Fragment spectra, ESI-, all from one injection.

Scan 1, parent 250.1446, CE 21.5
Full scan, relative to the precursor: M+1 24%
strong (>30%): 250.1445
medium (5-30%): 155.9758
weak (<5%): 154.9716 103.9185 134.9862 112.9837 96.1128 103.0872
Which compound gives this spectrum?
Reads as inorganic or metal-containing ion. This scan alone may not settle the call. Elutes at 25.4 min.

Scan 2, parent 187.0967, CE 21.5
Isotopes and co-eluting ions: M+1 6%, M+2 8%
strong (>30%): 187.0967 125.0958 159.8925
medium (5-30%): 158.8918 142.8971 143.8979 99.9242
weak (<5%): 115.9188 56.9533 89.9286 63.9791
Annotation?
Reads as inorganic or metal-containing ion. This scan alone may not settle the call. Elutes at 25.5 min.

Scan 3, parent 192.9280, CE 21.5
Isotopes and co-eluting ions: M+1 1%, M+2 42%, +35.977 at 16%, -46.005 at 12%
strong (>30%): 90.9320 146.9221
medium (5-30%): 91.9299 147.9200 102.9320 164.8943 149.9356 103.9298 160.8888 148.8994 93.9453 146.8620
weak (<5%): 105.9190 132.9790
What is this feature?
Reads as inorganic or metal-containing ion. Elutes at 25.4 min.

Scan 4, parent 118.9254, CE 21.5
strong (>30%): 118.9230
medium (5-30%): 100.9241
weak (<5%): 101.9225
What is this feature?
Reads as inorganic or metal-containing ion. This scan alone may not settle the call. The spectrum may be mixed. Elutes at 25.4 min.

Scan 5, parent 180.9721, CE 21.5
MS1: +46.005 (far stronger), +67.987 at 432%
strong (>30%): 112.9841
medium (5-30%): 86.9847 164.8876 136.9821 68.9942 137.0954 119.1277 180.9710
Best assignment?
Reads as inorganic or metal-containing ion. Elutes at 25.4 min.

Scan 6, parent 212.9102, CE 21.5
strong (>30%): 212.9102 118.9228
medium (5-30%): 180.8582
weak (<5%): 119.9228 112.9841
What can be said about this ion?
Reads as inorganic or metal-containing ion. Elutes at 25.4 min.

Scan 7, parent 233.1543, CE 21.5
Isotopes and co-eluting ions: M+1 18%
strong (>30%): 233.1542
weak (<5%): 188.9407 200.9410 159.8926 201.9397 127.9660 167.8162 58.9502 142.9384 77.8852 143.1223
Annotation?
Reads as inorganic or metal-containing ion. This scan alone may not settle the call. Elutes at 25.5 min.

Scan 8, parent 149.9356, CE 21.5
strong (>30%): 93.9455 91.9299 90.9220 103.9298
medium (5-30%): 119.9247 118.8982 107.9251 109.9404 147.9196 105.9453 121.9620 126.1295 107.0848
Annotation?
Reads as inorganic or metal-containing ion. Elutes at 25.5 min.

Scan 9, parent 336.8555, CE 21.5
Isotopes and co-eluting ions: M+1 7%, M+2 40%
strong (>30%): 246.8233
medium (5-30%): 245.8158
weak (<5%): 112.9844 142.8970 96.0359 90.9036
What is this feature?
Reads as inorganic or metal-containing ion. This scan alone may not settle the call. Elutes at 25.4 min.

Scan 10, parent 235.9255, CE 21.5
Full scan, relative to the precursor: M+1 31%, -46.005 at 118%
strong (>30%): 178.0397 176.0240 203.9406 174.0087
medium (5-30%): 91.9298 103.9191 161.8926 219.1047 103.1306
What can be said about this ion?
Reads as inorganic or metal-containing ion. This scan alone may not settle the call. Elutes at 25.4 min.

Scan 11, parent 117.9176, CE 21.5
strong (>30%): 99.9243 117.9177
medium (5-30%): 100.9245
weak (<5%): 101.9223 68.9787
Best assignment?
Reads as inorganic or metal-containing ion. This scan alone may not settle the call. The spectrum may be mixed. Elutes at 25.4 min.

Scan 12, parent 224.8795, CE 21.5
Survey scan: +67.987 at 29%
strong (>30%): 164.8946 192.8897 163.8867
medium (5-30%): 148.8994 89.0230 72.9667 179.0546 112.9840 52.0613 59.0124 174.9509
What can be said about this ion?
Reads as inorganic or metal-containing ion. Elutes at 25.3 min.

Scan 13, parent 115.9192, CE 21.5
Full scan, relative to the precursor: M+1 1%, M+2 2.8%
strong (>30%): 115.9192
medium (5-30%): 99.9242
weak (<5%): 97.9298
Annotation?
Reads as inorganic or metal-containing ion. This scan alone may not settle the call. Elutes at 25.4 min.

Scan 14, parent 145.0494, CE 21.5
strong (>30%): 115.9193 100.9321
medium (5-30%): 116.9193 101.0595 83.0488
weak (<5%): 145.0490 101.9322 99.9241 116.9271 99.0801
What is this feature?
Reads as inorganic or metal-containing ion. The spectrum may be mixed. Elutes at 25.5 min.

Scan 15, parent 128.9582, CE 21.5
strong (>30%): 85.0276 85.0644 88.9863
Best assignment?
Reads as inorganic or metal-containing ion. This scan alone may not settle the call. The spectrum may be mixed. Elutes at 25.5 min.

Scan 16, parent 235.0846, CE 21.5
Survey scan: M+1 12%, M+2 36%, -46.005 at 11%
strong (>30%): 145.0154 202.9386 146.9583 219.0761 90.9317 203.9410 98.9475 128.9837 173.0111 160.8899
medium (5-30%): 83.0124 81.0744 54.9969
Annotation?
Reads as inorganic or metal-containing ion. Elutes at 25.3 min.

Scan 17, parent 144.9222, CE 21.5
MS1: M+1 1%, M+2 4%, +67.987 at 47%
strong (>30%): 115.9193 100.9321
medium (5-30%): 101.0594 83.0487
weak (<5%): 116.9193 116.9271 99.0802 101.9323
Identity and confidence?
Reads as inorganic or metal-containing ion. Elutes at 25.4 min.

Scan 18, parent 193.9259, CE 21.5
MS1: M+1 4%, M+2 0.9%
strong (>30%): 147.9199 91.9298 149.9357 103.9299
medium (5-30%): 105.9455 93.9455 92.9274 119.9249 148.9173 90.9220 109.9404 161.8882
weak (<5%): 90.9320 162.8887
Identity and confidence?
Reads as inorganic or metal-containing ion. Elutes at 25.4 min.

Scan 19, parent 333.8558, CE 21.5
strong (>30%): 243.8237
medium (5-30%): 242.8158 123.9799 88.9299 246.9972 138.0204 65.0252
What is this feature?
Reads as inorganic or metal-containing ion. Elutes at 25.4 min.

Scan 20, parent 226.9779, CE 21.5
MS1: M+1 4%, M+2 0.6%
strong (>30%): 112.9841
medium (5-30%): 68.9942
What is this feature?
Reads as inorganic or metal-containing ion. This scan alone may not settle the call. Elutes at 25.4 min.

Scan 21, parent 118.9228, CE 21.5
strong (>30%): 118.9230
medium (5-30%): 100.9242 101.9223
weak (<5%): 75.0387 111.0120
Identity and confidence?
Reads as inorganic or metal-containing ion. The spectrum may be mixed. Elutes at 25.4 min.

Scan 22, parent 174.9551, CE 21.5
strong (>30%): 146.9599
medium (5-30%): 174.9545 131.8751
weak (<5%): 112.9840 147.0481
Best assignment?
Reads as inorganic or metal-containing ion. This scan alone may not settle the call. Elutes at 25.5 min.

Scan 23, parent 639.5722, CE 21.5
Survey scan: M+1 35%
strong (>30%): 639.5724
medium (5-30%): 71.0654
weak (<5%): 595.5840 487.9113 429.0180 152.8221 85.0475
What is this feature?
Reads as inorganic or metal-containing ion. This scan alone may not settle the call. Elutes at 25.3 min.

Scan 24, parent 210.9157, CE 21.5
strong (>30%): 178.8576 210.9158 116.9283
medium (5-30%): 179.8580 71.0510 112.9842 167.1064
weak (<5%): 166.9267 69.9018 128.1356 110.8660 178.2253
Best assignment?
Reads as inorganic or metal-containing ion. The spectrum may be mixed. Elutes at 25.5 min.

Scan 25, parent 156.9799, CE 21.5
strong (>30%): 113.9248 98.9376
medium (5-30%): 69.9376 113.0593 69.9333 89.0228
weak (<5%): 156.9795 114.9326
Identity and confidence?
Reads as inorganic or metal-containing ion. Elutes at 25.3 min.

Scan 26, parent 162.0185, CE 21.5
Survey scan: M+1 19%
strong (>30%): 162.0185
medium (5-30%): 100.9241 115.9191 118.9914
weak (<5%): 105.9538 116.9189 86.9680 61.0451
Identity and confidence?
Reads as inorganic or metal-containing ion. Elutes at 25.3 min.

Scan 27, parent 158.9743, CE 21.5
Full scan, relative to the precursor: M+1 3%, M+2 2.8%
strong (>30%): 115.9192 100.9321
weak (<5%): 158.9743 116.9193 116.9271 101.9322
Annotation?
Reads as inorganic or metal-containing ion. Elutes at 25.4 min.

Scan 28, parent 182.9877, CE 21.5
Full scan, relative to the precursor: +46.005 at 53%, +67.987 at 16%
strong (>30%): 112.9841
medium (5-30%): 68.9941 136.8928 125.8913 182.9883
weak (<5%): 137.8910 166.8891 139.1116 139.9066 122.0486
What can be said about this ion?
Reads as inorganic or metal-containing ion. This scan alone may not settle the call. Elutes at 25.4 min.

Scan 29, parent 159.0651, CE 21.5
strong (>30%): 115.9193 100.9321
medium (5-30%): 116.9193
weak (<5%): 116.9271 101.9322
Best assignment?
Reads as inorganic or metal-containing ion. The spectrum may be mixed. Elutes at 25.5 min.

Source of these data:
Organism: Solanum lycopersicum
Instrument: Thermo Q Exactive Plus Orbitrap
Treatment: hypoxia (48 h waterlogging)
Method: C30 reversed phase, negative mode
Material: roots
Strain: Moneymaker
Extract: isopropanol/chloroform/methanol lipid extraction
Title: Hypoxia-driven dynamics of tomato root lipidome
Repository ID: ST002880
